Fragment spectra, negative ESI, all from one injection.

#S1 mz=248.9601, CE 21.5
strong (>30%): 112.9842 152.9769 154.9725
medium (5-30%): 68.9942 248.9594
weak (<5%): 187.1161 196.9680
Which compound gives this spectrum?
Reads as inorganic or metal-containing ion. Estimated probability 0.80. Retention 918 s.

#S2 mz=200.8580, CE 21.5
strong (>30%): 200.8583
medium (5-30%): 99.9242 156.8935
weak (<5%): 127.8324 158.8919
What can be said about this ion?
Reads as inorganic or metal-containing ion. Estimated probability 0.80. Retention 899 s.

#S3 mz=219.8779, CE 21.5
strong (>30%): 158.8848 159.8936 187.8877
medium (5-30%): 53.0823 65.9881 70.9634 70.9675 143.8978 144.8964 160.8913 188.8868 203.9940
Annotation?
Reads as inorganic or metal-containing ion. Estimated probability 0.80. Retention 898 s.

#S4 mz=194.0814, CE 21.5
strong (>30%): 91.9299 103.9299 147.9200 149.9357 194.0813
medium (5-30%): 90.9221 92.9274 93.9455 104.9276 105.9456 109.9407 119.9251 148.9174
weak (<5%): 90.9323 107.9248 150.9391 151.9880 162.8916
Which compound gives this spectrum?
Reads as inorganic or metal-containing ion. Estimated probability 0.80. The spectrum may be mixed. Retention 900 s.

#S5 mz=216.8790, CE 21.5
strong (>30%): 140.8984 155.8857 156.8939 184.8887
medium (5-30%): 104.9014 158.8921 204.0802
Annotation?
Reads as inorganic or metal-containing ion. Estimated probability 0.80. Retention 899 s.

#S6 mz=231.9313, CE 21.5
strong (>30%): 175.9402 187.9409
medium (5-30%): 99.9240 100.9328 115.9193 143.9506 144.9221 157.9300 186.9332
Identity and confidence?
Reads as inorganic or metal-containing ion. Estimated probability 0.80. Retention 912 s.

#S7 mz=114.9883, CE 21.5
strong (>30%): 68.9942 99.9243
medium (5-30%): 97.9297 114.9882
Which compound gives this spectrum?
Reads as inorganic or metal-containing ion. A better scan would help confirm this. Estimated probability 0.78. The spectrum may be mixed. Retention 899 s.

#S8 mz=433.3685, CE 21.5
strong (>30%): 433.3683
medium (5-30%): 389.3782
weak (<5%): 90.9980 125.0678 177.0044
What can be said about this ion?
Likely formula C28H50O3 ([M-H]-, ion C28H49O3-). Estimated probability 0.74. Retention 912 s.
Fragment ions: m/z 389.3782 C27H49O- (loss of CO2); m/z 433.3683 precursor

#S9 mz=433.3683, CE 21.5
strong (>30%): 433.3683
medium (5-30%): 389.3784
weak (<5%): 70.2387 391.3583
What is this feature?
Likely formula C28H50O3 ([M-H]-, ion C28H49O3-). Estimated probability 1.00. Retention 902 s.
Ranked candidates for C28H50O3 [M-H]-: 4-hydroxy-6-tricosylpyran-2-one, CCCCCCCCCCCCCCCCCCCCCCCc1cc(O)cc(=O)o1: 0.49; other: 0.51
Fragment ions: m/z 389.3784 C27H49O- (loss of CO2); m/z 391.3583 C26H47O2- (loss of C2H2O); m/z 433.3683 precursor

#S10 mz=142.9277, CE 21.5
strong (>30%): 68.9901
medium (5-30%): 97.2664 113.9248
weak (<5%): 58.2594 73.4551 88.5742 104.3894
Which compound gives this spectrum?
Reads as inorganic or metal-containing ion. A better scan would help confirm this. Estimated probability 0.78. The spectrum may be mixed. Retention 911 s.

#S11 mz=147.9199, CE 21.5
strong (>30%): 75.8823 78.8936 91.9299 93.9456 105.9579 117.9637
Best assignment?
Reads as inorganic or metal-containing ion. Estimated probability 0.65. Retention 919 s.

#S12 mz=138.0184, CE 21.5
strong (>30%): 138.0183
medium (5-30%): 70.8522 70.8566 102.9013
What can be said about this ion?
Reads as inorganic or metal-containing ion. A better scan would help confirm this. Estimated probability 0.78. Retention 915 s.

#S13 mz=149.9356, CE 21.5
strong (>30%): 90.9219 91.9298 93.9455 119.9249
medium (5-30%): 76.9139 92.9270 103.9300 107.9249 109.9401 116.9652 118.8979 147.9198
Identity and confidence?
Reads as inorganic or metal-containing ion. Estimated probability 0.80. Retention 897 s.

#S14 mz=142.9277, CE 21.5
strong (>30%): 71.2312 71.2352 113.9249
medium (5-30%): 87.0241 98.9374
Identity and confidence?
Reads as inorganic or metal-containing ion. A better scan would help confirm this. Estimated probability 0.78. Retention 901 s.

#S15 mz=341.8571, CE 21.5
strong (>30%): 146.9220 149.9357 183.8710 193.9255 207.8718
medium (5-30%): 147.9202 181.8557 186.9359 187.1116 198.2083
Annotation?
Reads as inorganic or metal-containing ion. Estimated probability 0.80. Retention 919 s.

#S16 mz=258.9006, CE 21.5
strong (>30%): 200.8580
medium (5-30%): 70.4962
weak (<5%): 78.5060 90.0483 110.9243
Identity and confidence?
Reads as inorganic or metal-containing ion. A better scan would help confirm this. Estimated probability 0.78. Retention 901 s.

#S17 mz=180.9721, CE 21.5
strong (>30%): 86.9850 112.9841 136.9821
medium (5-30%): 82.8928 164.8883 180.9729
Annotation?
Reads as inorganic or metal-containing ion. Estimated probability 0.80. Retention 919 s.

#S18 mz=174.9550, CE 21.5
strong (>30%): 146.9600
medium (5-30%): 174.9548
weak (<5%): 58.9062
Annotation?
Reads as inorganic or metal-containing ion. A better scan would help confirm this. Estimated probability 0.78. Retention 917 s.

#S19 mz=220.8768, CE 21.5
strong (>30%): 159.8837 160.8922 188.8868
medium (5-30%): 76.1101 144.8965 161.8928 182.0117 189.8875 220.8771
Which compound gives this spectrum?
Reads as inorganic or metal-containing ion. Estimated probability 0.80. Retention 898 s.

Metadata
Species: Solanum lycopersicum
Instrument: Thermo Q Exactive Plus Orbitrap
Preparation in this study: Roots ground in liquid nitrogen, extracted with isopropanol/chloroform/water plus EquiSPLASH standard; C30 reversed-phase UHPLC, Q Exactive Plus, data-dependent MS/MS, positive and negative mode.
Sample: treatment: control (no waterlogging); method: C30 reversed phase, negative mode; extract: isopropanol/chloroform/methanol lipid extraction; material: roots; strain: Moneymaker
Study: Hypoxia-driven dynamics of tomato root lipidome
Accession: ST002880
